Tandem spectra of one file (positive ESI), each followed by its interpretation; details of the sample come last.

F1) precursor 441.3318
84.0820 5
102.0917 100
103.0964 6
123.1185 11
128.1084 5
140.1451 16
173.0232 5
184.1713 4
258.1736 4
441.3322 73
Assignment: Small ions: 102.0917 C5H12NO+. Candidate ion formulas, none certain: C24H45N2O5+ (score 0.18, explains 33%). RT = 1.5 min

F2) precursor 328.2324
89.0602 77 C4H9O2+
90.0634 4
133.0859 63
134.0893 4
177.1120 24 C8H17O4+
195.1227 4 C8H19O5+
239.1488 5 C10H23O6+ (loss of C4H11NO)
283.1747 100 C12H27O7+ (loss of C2H7N)
284.1779 18
328.2335 7 C14H34NO7+ (precursor)
Assignment: Tentatively CCOCCOCCOCCOCCOCCOCCO (C14H30O7, [M+NH4]+). Class: Organooxygen compounds. (p = 0.62). RT = 1.5 min.
Chance of each structure for C14H30O7 [M+NH4]+: CCOCCOCCOCCOCCOCCOCCO (0.62) | none of these (0.38)

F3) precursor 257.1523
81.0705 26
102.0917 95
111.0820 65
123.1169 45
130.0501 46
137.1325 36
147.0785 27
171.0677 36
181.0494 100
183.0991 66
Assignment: Small ions: 137.1325 C10H17+, 123.1169 C9H15+, 81.0705 C6H9+. RT = 1.6 min

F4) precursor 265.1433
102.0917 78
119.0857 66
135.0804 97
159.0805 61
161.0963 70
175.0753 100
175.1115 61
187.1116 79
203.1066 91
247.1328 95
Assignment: Losses from the precursor: H2O to 247.1328, C6H10O4 to 119.0857. Small ions: 135.0804 C9H11O+, 119.0857 C9H11+, 102.0917 C5H12NO+. RT = 1.6 min

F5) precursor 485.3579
81.0703 2
84.0813 5 C5H10N+ tetrahydropyridinium (piperidine type)
102.0917 100 C5H12NO+
103.0950 6
123.1169 9 C9H15+
128.1070 5 C7H14NO+
184.1697 5 C11H22NO+ (piece *C1CC(C)(C)N(CCO)C(C)(C)C1)
302.1959 15 C15H28NO5+ (piece *OC(=O)CCC(=O)OC1CC(C)(C)N(CCO)C(C)(C)C1)
303.1994 3
485.3581 69 C26H49N2O6+ (precursor)
Assignment: [M+H]+ of C26H48N2O6, probably CC1(C)CC(OC(=O)CCC(=O)OC2CC(C)(C)N(CCO)C(C)(C)C2)CC(C)(C)N1CCO. (p = 0.72). RT = 1.6 min.
Chance of each structure for C26H48N2O6 [M+H]+: CC1(C)CC(OC(=O)CCC(=O)OC2CC(C)(C)N(CCO)C(C)(C)C2)CC(C)(C)N1CCO (0.72) | CCON1C(C)(C)CC(OC(=O)CCC(=O)OC2CC(C)(C)N(OCC)C(C)(C)C2)CC1(C)C (0.04) | none of these (0.24)

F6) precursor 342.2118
87.0445 41 C4H7O2+
89.0602 88 C4H9O2+
103.0393 99 C4H7O3+
131.0703 27 C6H11O3+
133.0859 58
144.1019 51
177.1120 28 C8H17O4+
181.0494 88 C9H9O4+
211.0751 42
297.1541 100 C12H25O8+ (loss of C2H7N)
Assignment: Tentative composition C14H32NO8+. (p = 0.56). RT = 1.7 min

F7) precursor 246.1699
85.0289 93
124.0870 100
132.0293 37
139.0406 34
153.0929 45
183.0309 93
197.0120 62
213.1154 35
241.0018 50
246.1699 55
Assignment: Tentative composition C12H24NO4+. Much of the strong signal is not assigned to this ion. RT = 1.7 min

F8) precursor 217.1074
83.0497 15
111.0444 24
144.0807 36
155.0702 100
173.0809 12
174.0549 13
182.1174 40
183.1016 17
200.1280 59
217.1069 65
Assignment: The ion is C10H17O5+. A better scan would help confirm this. RT = 1.7 min

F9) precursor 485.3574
84.0813 5 C5H10N+ tetrahydropyridinium (piperidine type)
102.0917 100 C5H12NO+
103.0951 7
123.1170 8 C9H15+
128.1070 5 C7H14NO+
139.0406 5
184.1694 6 C11H22NO+ (piece *C1CC(C)(C)N(CCO)C(C)(C)C1)
185.0835 5
302.1961 15 C15H28NO5+ (piece *OC(=O)CCC(=O)OC1CC(C)(C)N(CCO)C(C)(C)C1)
485.3579 80 C26H49N2O6+ (precursor)
Assignment: [M+H]+ of C26H48N2O6, probably CC1(C)CC(OC(=O)CCC(=O)OC2CC(C)(C)N(CCO)C(C)(C)C2)CC(C)(C)N1CCO. (p = 0.72). RT = 1.8 min.
Chance of each structure for C26H48N2O6 [M+H]+: CC1(C)CC(OC(=O)CCC(=O)OC2CC(C)(C)N(CCO)C(C)(C)C2)CC(C)(C)N1CCO (0.72) | CCON1C(C)(C)CC(OC(=O)CCC(=O)OC2CC(C)(C)N(OCC)C(C)(C)C2)CC1(C)C (0.04) | none of these (0.24)

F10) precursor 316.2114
81.0704 6 C6H9+
102.0917 100 C5H12NO+
103.0949 6
115.0391 4 C5H7O3+
123.1169 22 C9H15+
128.1070 4
194.0572 8
197.0806 5
209.0806 6
316.2114 53 C16H30NO5+ (precursor)
Assignment: Ion C16H30NO5+, likely [M+H]+ of C16H29NO5; structure open. (p = 0.90). RT = 1.8 min.
Chance of each structure for C16H29NO5 [M+H]+: COC(=O)CCC(=O)OCCN1C(C)(C)CC(O)CC1(C)C (0.11) | CC1(C)CC(OC(=O)CCCC(=O)O)CC(C)(C)N1CCO (in silico) (0.03) | COC(=O)CCC(=O)OC1CC(C)(C)N(CCO)C(C)(C)C1 (in silico) (0.03) | none of these (0.83)

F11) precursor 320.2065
83.0861 5 C6H11+
99.0445 3
102.0918 3
111.0808 3
123.1169 3
143.0942 4
193.1385 7
201.1120 100 C10H17O4+
202.1162 13
260.1175 2
Assignment: Tentative composition C15H30NO6+. Another ion of the same compound would help confirm this. (p = 0.65). RT = 1.9 min

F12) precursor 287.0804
79.0548 2
81.0704 7 C6H9+
97.0053 13 CH6O3P+
99.0808 7 C6H11O+
111.0208 4 C2H8O3P+
135.0206 5 C4H8O3P+
177.0674 100 C7H14O3P+ (piece *CC1(CC)COP(C)(=O)OC1)
178.0707 10
287.0804 33 C9H21O6P2+ (precursor)
Assignment: [M+H]+ of C9H20O6P2, probably CCC1(COP(C)(=O)OC)COP(C)(=O)OC1. (p = 0.78). RT = 1.9 min.
Chance of each structure for C9H20O6P2 [M+H]+: CCC1(COP(C)(=O)OC)COP(C)(=O)OC1 (0.78) | none of these (0.22)

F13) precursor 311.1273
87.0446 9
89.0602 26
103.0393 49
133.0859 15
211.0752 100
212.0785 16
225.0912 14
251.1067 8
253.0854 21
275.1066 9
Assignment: Candidate ion formulas, none certain: C19H19O4+ (score 0.86, explains 83%); C11H23N2O6S+ (score 0.11, explains 83%). Under C19H19O4+: main product ions: 275.1066 C19H15O2+, 253.0854 C16H13O3+, 251.1067 C17H15O2+, 225.0912 C15H13O2+, 211.0752 C14H11O2+, 103.0393 C4H7O3+, 87.0446 C4H7O2+. RT = 2.0 min

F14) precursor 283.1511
89.0602 9 C4H9O2+
95.0495 4 C6H7O+
99.0444 10 C5H7O2+
133.0860 4
197.0808 5
225.1095 4 C10H18NaO4+ (loss of C3H6O)
247.1327 5
265.1417 31 C13H22NaO4+ (loss of H2O)
266.1450 6
283.1512 100 C13H24NaO5+ (precursor)
Assignment: Ion C13H24NaO5+, likely [M+Na]+ of C13H24O5; structure open. A better scan would help confirm this. (p = 0.78). RT = 2.0 min

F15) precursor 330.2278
102.0917 11 C5H12NO+
130.1227 18 C7H16NO+
173.0809 17 C8H13O4+
177.0674 65
190.1072 20 C8H16NO4+
228.1593 74 C12H22NO3+
230.1385 80 C11H20NO4+
231.1418 13
287.0804 75
330.2273 100 C17H32NO5+ (precursor)
Assignment: Tentative composition C17H32NO5+. A better scan would help confirm this. (p = 0.73). RT = 2.0 min.
Chance of each structure for C17H31NO5 [M+H]+: CCOC(=O)CCC(=O)OCCN1C(C)(C)CC(O)CC1(C)C (in silico) (0.10) | CCOC(=O)CCC(=O)OC(C)N1C(C)(C)CC(O)CC1(C)C (0.05) | none of these (0.85)

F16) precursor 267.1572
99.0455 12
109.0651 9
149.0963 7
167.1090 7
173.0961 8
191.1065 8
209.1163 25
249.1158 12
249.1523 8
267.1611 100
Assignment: No confident match or formula. RT = 2.1 min

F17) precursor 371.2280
87.0445 10 C4H7O2+
89.0602 100 C4H9O2+ (piece *CCOCCO)
99.0444 18 C5H7O2+
101.0602 6 C5H9O2+
103.0393 13 C4H7O3+
117.0563 7
123.0441 5 C7H7O2+
133.0859 61
177.1122 13 C8H17O4+ (piece *CCOCCOCCOCCO)
327.2016 5 C14H31O8+ (loss of C2H4O)
Assignment: [M+H]+ of C16H34O9, probably Octaethylene glycol, OCCOCCOCCOCCOCCOCCOCCOCCO. Class: Organooxygen compounds. (p = 0.88). RT = 2.1 min.
Chance of each structure for C16H34O9 [M+H]+: Octaethylene glycol, OCCOCCOCCOCCOCCOCCOCCOCCO (0.88) | none of these (0.12)

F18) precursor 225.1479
95.0495 23 C6H7O+
99.0444 33 C5H7O2+
107.0858 22 C8H11+
119.0857 22 C9H11+
121.1013 30 C9H13+
123.0805 46 C8H11O+
149.0960 36 C10H13O+ (loss of C3H8O2)
167.0701 100 C9H11O3+ (loss of C4H10)
177.0544 24
207.1409 30
Assignment: Ion C13H21O3+, likely [M+H]+ of C13H20O3; structure open. (p = 0.74). RT = 2.1 min

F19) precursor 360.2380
89.0602 13 C4H9O2+
99.0444 8 C5H7O2+
102.0917 83 C5H12NO+
123.1170 17 C9H15+
133.0858 6
146.1175 39 C7H16NO2+
159.0651 29 C7H11O4+
181.0493 12 C9H9O4+
275.1099 7
360.2377 100 C18H34NO6+ (precursor)
Assignment: Ion C18H34NO6+, likely [M+H]+ of C18H33NO6; structure open. A better scan would help confirm this. (p = 0.87). RT = 2.1 min

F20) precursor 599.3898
84.0813 26 C5H10N+
102.0917 50 C5H12NO+
123.1169 22 C9H15+
159.0653 15 C7H11O4+
184.1695 48 C11H22NO+
202.1073 14 C9H16NO4+
216.1229 85 C10H18NO4+
249.1119 51 C14H17O4+
298.2010 27 C16H28NO4+
599.3898 100 C31H55N2O9+ (precursor)
Assignment: Tentative composition C31H55N2O9+. (p = 0.59). RT = 2.1 min

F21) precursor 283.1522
95.0495 13 C6H7O+
99.0444 13 C5H7O2+
123.0805 14 C8H11O+
199.1116 14
202.1073 12
217.1223 11
247.1325 22
251.0856 15
265.1420 50 C13H22NaO4+ (loss of H2O)
283.1513 100 C13H24NaO5+ (precursor)
Assignment: Ion C13H24NaO5+, likely [M+Na]+ of C13H24O5; structure open. A better scan would help confirm this. (p = 0.76). RT = 2.2 min

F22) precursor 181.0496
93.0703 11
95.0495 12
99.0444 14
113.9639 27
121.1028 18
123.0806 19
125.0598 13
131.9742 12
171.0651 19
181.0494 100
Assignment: The ion is C9H9O4+. RT = 2.2 min

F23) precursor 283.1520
89.0602 10 C4H9O2+
95.0495 10 C6H7O+
99.0443 17 C5H7O2+
109.0650 9 C7H9O+
143.1177 15
189.0909 9
247.1327 11
265.1418 22 C13H22NaO4+ (loss of H2O)
266.1484 10
283.1512 100 C13H24NaO5+ (precursor)
Assignment: Ion C13H24NaO5+, likely [M+Na]+ of C13H24O5; structure open. A better scan would help confirm this. (p = 0.72). RT = 2.3 min

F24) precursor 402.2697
89.0602 80 C4H9O2+
90.0635 4
103.0758 100 C5H11O2+ (piece *CCOCCOC)
104.0790 7
133.0860 56
134.0892 4
147.1015 40 C7H15O3+ (piece *CCOCCOCCOC)
177.1121 17 C8H17O4+
385.2430 27 C17H37O9+ (loss of NH3)
386.2465 7
Assignment: [M+NH4]+ of C17H36O9, probably COCCOCCOCCOCCOCCOCCOCCOCCO. (p = 0.77). RT = 2.3 min.
Chance of each structure for C17H36O9 [M+NH4]+: COCCOCCOCCOCCOCCOCCOCCOCCO (0.77) | none of these (0.23)

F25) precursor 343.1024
81.0340 7 C5H5O+
109.0287 4 C6H5O2+
123.0442 4 C7H7O2+
140.0467 6
155.0702 5 C8H11O3+
181.0494 100 C9H9O4+
182.0528 12
199.0598 4
211.0752 11 C14H11O2+
325.0914 7 C15H17O8+ (loss of H2O)
Assignment: Tentatively COc1cc(C(=O)OCC2OC(O)C(O)C(O)C2O)cc(OC)c1O or a related isomer (C15H20O10, [M+H-H2O]+). (p = 0.52). RT = 2.4 min.
Chance of each structure for C15H20O10 [M+H-H2O]+: COc1cc(C(=O)OCC2OC(O)C(O)C(O)C2O)cc(OC)c1O (0.38) | Benzoic acid + 1O, 2MeO, O-Hex, COc1cc(C(=O)OC2OC(CO)C(O)C(O)C2O)cc(OC)c1O (0.06) | none of these (0.56)

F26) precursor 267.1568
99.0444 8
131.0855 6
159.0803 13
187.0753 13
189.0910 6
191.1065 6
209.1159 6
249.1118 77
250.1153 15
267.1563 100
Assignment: Tentative composition C13H24NaO4+. A better scan would help confirm this. RT = 2.4 min

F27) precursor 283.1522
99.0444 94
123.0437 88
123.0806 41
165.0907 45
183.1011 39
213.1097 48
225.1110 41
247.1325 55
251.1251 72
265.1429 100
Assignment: Losses from the precursor: H2O to 265.1429, 2 H2O to 247.1325. Small ions: 123.0806 C8H11O+, 99.0444 C5H7O2+. RT = 2.4 min

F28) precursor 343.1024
81.0340 7 C5H5O+
81.0705 4
123.1170 11 C9H15+
130.1227 35
140.0467 6
155.0701 5 C8H11O3+
181.0495 100 C9H9O4+
182.0529 12
199.0601 4
325.0914 6 C15H17O8+ (loss of H2O)
Assignment: Tentative composition C15H19O9+. (p = 0.77). RT = 2.5 min

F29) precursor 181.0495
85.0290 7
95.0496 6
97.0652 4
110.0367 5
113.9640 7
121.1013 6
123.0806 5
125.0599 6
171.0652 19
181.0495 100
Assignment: The ion is C9H9O4+. RT = 2.5 min

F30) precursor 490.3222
87.0446 8 C4H7O2+
89.0602 86 C4H9O2+
90.0635 5
103.0757 100 C5H11O2+ (piece *CCOCCOC)
104.0790 7
133.0860 62
134.0892 4
147.1015 39 C7H15O3+ (piece *CCOCCOCCOC)
177.1120 17 C8H17O4+
473.2954 12 C21H45O11+ (loss of NH3)
Assignment: [M+NH4]+ of C21H44O11, probably COCCOCCOCCOCCOCCOCCOCCOCCOCCOCCO. Class: Organooxygen compounds. (p = 0.75). RT = 2.5 min.
Chance of each structure for C21H44O11 [M+NH4]+: COCCOCCOCCOCCOCCOCCOCCOCCOCCOCCO (0.75) | none of these (0.25)

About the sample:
Sample origin: Homo sapiens
Acquired on: Q Exactive
Study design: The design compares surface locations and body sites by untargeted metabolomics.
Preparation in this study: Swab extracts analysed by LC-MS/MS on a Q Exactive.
Area: left
Material: skin swab
Project: MS Human habitat Group 3
Keywords: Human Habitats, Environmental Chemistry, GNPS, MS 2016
